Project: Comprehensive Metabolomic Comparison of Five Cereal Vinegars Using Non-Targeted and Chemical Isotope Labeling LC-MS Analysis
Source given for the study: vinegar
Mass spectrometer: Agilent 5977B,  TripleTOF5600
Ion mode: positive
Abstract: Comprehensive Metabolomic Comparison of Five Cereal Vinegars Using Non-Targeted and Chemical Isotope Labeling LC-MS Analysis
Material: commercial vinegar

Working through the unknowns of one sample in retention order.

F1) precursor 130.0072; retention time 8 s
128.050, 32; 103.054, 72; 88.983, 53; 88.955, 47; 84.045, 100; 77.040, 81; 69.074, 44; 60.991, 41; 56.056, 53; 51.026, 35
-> Unassigned.

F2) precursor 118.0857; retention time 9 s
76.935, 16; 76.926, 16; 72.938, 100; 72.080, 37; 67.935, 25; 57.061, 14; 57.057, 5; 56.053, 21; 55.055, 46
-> Ion formula C5H12NO2+; adduct and structure open. Some main peaks are unassigned, so the spectrum may be mixed.

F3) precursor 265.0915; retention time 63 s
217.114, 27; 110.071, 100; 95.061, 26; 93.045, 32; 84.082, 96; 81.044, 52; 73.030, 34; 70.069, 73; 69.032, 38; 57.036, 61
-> Small ions: 95.061 C5H7N2+, 93.045 C5H5N2+, 84.082 C5H10N+.

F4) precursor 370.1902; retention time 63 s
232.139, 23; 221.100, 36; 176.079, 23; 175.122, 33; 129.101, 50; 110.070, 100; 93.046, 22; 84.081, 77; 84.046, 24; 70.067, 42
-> Small ions: 84.081 C5H10N+.

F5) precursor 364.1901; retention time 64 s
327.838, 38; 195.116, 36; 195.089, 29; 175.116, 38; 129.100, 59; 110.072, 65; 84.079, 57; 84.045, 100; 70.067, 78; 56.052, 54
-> Small ions: 84.045 C4H6NO+.

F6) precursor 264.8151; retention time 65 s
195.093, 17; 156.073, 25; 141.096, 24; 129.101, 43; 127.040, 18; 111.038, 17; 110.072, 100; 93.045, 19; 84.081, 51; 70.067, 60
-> No annotation.

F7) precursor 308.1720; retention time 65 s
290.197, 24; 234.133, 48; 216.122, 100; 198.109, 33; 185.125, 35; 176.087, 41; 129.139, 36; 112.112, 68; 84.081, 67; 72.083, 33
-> Small ions: 129.139 C7H17N2+, 112.112 C7H14N+, 84.081 C5H10N+.

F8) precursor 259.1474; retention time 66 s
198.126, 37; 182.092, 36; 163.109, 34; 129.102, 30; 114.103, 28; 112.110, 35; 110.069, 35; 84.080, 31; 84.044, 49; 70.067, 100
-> Small ions: 84.080 C5H10N+.
